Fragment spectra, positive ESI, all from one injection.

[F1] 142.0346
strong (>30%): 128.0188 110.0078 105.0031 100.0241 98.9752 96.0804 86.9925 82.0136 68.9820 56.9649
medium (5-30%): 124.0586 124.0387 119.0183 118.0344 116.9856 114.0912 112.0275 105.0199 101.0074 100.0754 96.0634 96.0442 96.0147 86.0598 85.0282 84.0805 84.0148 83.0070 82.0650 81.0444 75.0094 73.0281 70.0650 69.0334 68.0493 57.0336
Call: Losses from the precursor: CH4O to 110.0078, C2H2O to 100.0241, C2H4O2 to 82.0136. Low-mass fragments fit 73.0281 C3H5O2+. tR 0.3 min.

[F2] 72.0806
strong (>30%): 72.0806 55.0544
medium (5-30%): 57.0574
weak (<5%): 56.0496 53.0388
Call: The ion is C4H10N+. Estimated probability 1.00. tR 0.4 min.
Peak assignments: 72.0806 = precursor; 56.0496 = C3H6N+ (CH4 lost); 55.0544 = C4H7+ (NH3 lost)

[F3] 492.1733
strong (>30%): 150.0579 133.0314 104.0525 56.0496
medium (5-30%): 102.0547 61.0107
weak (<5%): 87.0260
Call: Low-mass fragments fit 102.0547 C4H8NO2+, 56.0496 C3H6N+. tR 0.4 min.

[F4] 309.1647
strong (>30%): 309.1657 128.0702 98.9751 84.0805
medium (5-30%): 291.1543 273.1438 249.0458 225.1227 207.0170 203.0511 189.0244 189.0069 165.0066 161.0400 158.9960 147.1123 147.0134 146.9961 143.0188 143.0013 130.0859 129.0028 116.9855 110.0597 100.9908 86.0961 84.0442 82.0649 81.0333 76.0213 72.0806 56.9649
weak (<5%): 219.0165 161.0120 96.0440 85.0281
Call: [M+H]+ of C12H24N2O7; best candidate, uncertain: fructosyl-lysine, NC(CCCCNCC(=O)C(O)C(O)C(O)CO)C(=O)O. Class: Carboxylic acids and derivatives. Estimated probability 0.56. tR 0.4 min.
Peak assignments: 309.1657 = precursor; 291.1543 = C12H23N2O6+ (H2O lost); 273.1438 = C12H21N2O5+ (2 H2O lost); 225.1227 = C11H17N2O3+ (CH8O4 lost); 147.1123 = C6H15N2O2+; 143.0188 = C2H7O7+; 130.0859 = C6H12NO2+; 129.0028 = CH5O7+; 128.0702 = C6H10NO2+; 110.0597 = C6H8NO+; 96.0440 = C5H6NO+; 86.0961 = C5H12N+; 85.0281 = C4H5O2+; 84.0805 = C5H10N+; 84.0442 = C4H6NO+; 82.0649 = C5H8N+; 81.0333 = C5H5O+; 72.0806 = C4H10N+
Ranked candidates for C12H24N2O7 [M+H]+: fructosyl-lysine, NC(CCCCNCC(=O)C(O)C(O)C(O)CO)C(=O)O (0.56); NCCCCC(NCC1(O)OCC(O)C(O)C1O)C(=O)O (0.04); NC(CCCCNCC1(O)OCC(O)C(O)C1O)C(=O)O (0.04); something else (0.36)

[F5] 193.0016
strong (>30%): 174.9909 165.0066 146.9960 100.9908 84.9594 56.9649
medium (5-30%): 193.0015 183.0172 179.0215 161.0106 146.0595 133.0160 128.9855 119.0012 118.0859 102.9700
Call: Reads as calcium adduct ion (CaC4H9O6+). Estimated probability 0.97. tR 0.4 min.

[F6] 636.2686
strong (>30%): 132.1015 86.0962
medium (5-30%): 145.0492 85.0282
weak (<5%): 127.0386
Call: Formula candidates: C24H46NO18+ (100% of fragment height); C28H48NO11P2+ (100% of fragment height). If C24H46NO18+: fragments: 145.0492 C6H9O4+, 132.1015 C6H14NO2+, 127.0386 C6H7O3+, 86.0962 C5H12N+, 85.0282 C4H5O2+. tR 0.4 min.

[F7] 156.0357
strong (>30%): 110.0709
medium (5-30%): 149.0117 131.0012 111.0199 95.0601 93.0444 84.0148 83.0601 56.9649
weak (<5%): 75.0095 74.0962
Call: Low-mass fragments fit 95.0601 C5H7N2+, 93.0444 C5H5N2+, 83.0601 C4H7N2+. tR 0.4 min.

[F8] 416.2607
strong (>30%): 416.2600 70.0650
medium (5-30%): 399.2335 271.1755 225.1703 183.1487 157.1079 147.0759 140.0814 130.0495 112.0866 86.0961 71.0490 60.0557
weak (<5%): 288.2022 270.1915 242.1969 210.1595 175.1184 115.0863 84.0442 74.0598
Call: Ion C17H34N7O5+, likely [M+H]+ of C17H33N7O5; structure open. Class: Polypeptides. Estimated probability 0.98. tR 0.4 min.
Peak assignments: 416.2600 = precursor; 399.2335 = C17H31N6O5+ (NH3 lost); 288.2022 = C12H26N5O3+; 271.1755 = C12H23N4O3+; 270.1915 = C12H24N5O2+; 242.1969 = C11H24N5O+; 225.1703 = C11H21N4O+; 210.1595 = C11H20N3O+; 183.1487 = C10H19N2O+; 175.1184 = C6H15N4O2+; 157.1079 = C6H13N4O+; 147.0759 = C5H11N2O3+; 140.0814 = C6H10N3O+; 130.0495 = C5H8NO3+; 115.0863 = C5H11N2O+; 112.0866 = C5H10N3+; 86.0961 = C5H12N+; 84.0442 = C4H6NO+; 74.0598 = C3H8NO+; 71.0490 = C4H7O+; 70.0650 = C4H8N+
Ranked candidates for C17H33N7O5 [M+H]+: Arg-Ile-Gln, CCC(C)C(NC(=O)C(N)CCCN=C(N)N)C(=O)NC(CCC(N)=O)C(=O)O (0.18); Arg-Leu-Gln, CC(C)CC(NC(=O)C(N)CCCN=C(N)N)C(=O)NC(CCC(N)=O)C(=O)O (0.09); something else (0.73)

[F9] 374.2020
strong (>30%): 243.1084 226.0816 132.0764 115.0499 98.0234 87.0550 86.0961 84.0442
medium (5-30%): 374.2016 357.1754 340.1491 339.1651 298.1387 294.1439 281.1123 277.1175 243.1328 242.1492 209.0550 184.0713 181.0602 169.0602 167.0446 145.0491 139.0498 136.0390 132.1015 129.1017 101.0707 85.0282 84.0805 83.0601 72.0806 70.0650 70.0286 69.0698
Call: Tentatively Asn-Gln-Ile, CCC(C)C(NC(=O)C(CCC(N)=O)NC(=O)C(N)CC(N)=O)C(=O)O or a related isomer (C15H27N5O6, [M+H]+). Estimated probability 0.51. tR 0.4 min.
Peak assignments: 374.2016 = precursor; 357.1754 = C15H25N4O6+ (NH3 lost); 339.1651 = C15H23N4O5+ (H2O + NH3 lost); 298.1387 = C13H20N3O5+ (C2H8N2O lost); 294.1439 = C14H20N3O4+ (CH8N2O2 lost); 281.1123 = C13H17N2O5+ (C2H11N3O lost); 277.1175 = C14H17N2O4+ (CH11N3O2 lost); 243.1328 = C11H19N2O4+; 243.1084 = C9H15N4O4+; 242.1492 = C11H20N3O3+; 226.0816 = C9H12N3O4+; 184.0713 = C7H10N3O3+; 181.0602 = C8H9N2O3+; 169.0602 = C7H9N2O3+; 167.0446 = C7H7N2O3+; 145.0491 = C6H9O4+; 139.0498 = C6H7N2O2+; 136.0390 = C7H6NO2+; 132.1015 = C6H14NO2+; 132.0764 = C4H10N3O2+; 129.1017 = C6H13N2O+; 115.0499 = C4H7N2O2+; 101.0707 = C4H9N2O+; 98.0234 = C4H4NO2+; 87.0550 = C3H7N2O+; 86.0961 = C5H12N+; 85.0282 = C4H5O2+; 84.0805 = C5H10N+; 84.0442 = C4H6NO+; 83.0601 = C4H7N2+; 72.0806 = C4H10N+; 70.0650 = C4H8N+; 70.0286 = C3H4NO+; 69.0698 = C5H9+
Ranked candidates for C15H27N5O6 [M+H]+: Asn-Gln-Ile, CCC(C)C(NC(=O)C(CCC(N)=O)NC(=O)C(N)CC(N)=O)C(=O)O (0.20); Asn-Gln-Leu, CC(C)CC(NC(=O)C(CCC(N)=O)NC(=O)C(N)CC(N)=O)C(=O)O (0.11); something else (0.69)

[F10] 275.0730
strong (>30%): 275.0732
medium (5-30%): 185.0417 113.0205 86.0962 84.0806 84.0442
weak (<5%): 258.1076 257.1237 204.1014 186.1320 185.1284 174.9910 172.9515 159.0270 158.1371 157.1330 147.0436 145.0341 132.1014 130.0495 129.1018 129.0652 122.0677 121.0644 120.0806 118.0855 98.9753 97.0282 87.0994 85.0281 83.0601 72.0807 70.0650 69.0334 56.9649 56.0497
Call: Losses from the precursor: C6H10O5 to 113.0205. Low-mass fragments fit 130.0495 C5H8NO3+, 129.0652 C5H9N2O2+, 121.0644 C8H9O+, 97.0282 C5H5O2+, 85.0281 C4H5O2+, 84.0806 C5H10N+, 84.0442 C4H6NO+, 83.0601 C4H7N2+, 72.0807 C4H10N+, 70.0650 C4H8N+, 69.0334 C4H5O+, 56.0497 C3H6N+. Possible markers: 84.0806 (lysine or pipecolate immonium), 84.0442 (glutamate or glutamine fragment), 70.0650 (proline immonium). tR 0.4 min.

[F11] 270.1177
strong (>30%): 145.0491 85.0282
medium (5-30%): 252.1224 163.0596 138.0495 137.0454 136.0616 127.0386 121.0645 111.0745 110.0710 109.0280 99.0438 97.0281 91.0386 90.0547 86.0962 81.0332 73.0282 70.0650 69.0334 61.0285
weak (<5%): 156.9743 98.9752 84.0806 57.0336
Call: Best ion formula, uncertain: C9H20NO8+. Estimated probability 0.69. tR 0.4 min.
Peak assignments: 163.0596 = C6H11O5+; 145.0491 = C6H9O4+; 127.0386 = C6H7O3+; 121.0645 = C8H9O+; 109.0280 = C6H5O2+; 99.0438 = C5H7O2+; 97.0281 = C5H5O2+; 91.0386 = C3H7O3+; 85.0282 = C4H5O2+; 81.0332 = C5H5O+; 73.0282 = C3H5O2+; 69.0334 = C4H5O+; 61.0285 = C2H5O2+; 57.0336 = C3H5O+

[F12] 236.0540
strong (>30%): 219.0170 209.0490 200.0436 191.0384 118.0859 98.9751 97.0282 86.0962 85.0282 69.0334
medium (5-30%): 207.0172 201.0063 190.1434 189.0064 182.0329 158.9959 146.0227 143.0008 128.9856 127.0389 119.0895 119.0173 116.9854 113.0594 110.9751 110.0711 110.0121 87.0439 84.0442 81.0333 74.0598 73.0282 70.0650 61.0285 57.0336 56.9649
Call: Low-mass fragments fit 127.0389 C6H7O3+, 113.0594 C6H9O2+, 97.0282 C5H5O2+, 87.0439 C4H7O2+, 85.0282 C4H5O2+, 84.0442 C4H6NO+, 81.0333 C5H5O+, 74.0598 C3H8NO+, 73.0282 C3H5O2+, 70.0650 C4H8N+, 69.0334 C4H5O+, 61.0285 C2H5O2+, 57.0336 C3H5O+. Possible markers: 70.0650 (proline immonium). tR 0.4 min.

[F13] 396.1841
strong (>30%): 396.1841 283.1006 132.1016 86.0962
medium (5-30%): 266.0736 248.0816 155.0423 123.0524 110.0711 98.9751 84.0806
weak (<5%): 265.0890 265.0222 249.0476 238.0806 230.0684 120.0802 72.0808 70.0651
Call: Ion C15H27N5NaO6+, likely [M+Na]+ of C15H27N5O6; structure open. Class: Polypeptides. A better scan would help confirm this. Estimated probability 0.86. tR 0.4 min.
Peak assignments: 396.1841 = precursor; 283.1006 = C9H16N4NaO5+; 266.0736 = C9H13N3NaO5+; 265.0890 = C9H14N4NaO4+; 249.0476 = C9H10N2NaO5+; 155.0423 = C4H8N2NaO3+; 132.1016 = C6H14NO2+; 123.0524 = C4H8N2NaO+; 120.0802 = C8H10N+; 110.0711 = C5H8N3+; 86.0962 = C5H12N+; 84.0806 = C5H10N+; 72.0808 = C4H10N+; 70.0651 = C4H8N+

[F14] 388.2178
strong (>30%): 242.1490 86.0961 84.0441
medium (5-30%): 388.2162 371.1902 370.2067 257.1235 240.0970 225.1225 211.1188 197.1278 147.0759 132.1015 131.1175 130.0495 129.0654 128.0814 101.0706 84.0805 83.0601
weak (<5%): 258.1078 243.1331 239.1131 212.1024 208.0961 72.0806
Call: Tentatively Leu-Gln-Gln, CC(C)CC(N)C(=O)NC(CCC(N)=O)C(=O)NC(CCC(N)=O)C(=O)O or a related isomer (C16H29N5O6, [M+H]+). Estimated probability 0.52. tR 0.5 min.
Peak assignments: 388.2162 = precursor; 370.2067 = C16H28N5O5+ (H2O lost); 258.1078 = C10H16N3O5+; 257.1235 = C10H17N4O4+; 243.1331 = C11H19N2O4+; 242.1490 = C11H20N3O3+; 240.0970 = C10H14N3O4+; 239.1131 = C10H15N4O3+; 225.1225 = C11H17N2O3+; 212.1024 = C9H14N3O3+; 211.1188 = C9H15N4O2+; 208.0961 = C11H14NO3+; 197.1278 = C10H17N2O2+; 147.0759 = C5H11N2O3+; 132.1015 = C6H14NO2+; 131.1175 = C6H15N2O+; 130.0495 = C5H8NO3+; 129.0654 = C5H9N2O2+; 128.0814 = C5H10N3O+; 101.0706 = C4H9N2O+; 86.0961 = C5H12N+; 84.0805 = C5H10N+; 84.0441 = C4H6NO+; 83.0601 = C4H7N2+; 72.0806 = C4H10N+
Ranked candidates for C16H29N5O6 [M+H]+: Leu-Gln-Gln, CC(C)CC(N)C(=O)NC(CCC(N)=O)C(=O)NC(CCC(N)=O)C(=O)O (0.18); something else (0.82)

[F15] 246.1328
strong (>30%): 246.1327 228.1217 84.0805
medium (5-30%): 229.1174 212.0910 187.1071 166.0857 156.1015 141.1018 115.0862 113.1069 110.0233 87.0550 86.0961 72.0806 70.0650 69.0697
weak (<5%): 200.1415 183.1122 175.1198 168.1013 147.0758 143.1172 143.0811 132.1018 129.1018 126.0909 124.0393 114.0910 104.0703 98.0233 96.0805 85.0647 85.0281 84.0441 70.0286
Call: The ion is C11H20NO5+. A better scan would help confirm this. Estimated probability 0.97. tR 0.5 min.
Peak assignments: 246.1327 = precursor; 228.1217 = C11H18NO4+ (H2O lost); 212.0910 = C10H14NO4+ (CH6O lost); 168.1013 = C9H14NO2+ (C2H6O3 lost); 166.0857 = C9H12NO2+ (C2H8O3 lost); 156.1015 = C8H14NO2+ (C3H6O3 lost); 132.1018 = C6H14NO2+; 126.0909 = C7H12NO+; 124.0393 = C6H6NO2+; 114.0910 = C6H12NO+; 110.0233 = C5H4NO2+; 104.0703 = C4H10NO2+; 98.0233 = C4H4NO2+; 96.0805 = C6H10N+; 86.0961 = C5H12N+; 85.0647 = C5H9O+; 85.0281 = C4H5O2+; 84.0805 = C5H10N+; 84.0441 = C4H6NO+; 72.0806 = C4H10N+; 70.0650 = C4H8N+; 70.0286 = C3H4NO+; 69.0697 = C5H9+

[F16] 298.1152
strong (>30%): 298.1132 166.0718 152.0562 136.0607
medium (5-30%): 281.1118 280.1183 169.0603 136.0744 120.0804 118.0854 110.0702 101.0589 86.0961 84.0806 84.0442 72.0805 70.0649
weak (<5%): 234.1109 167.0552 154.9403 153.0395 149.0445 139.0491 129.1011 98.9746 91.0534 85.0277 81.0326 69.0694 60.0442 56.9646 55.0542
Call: Low-mass fragments fit 169.0603 C7H9N2O3+, 166.0718 C6H8N5O+, 120.0804 C8H10N+, 86.0961 C5H12N+, 85.0277 C4H5O2+, 84.0806 C5H10N+, 84.0442 C4H6NO+, 72.0805 C4H10N+, 70.0649 C4H8N+. Possible markers: 120.0804 (phenylalanine immonium), 86.0961 (leucine or isoleucine immonium), 84.0806 (lysine or pipecolate immonium). tR 0.5 min.

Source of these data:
Species: Mus musculus
Acquired on: Q Exactive
Method: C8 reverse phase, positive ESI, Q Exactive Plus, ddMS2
Material: stomach tissue
Project: Mice GIMap Stomach Positive
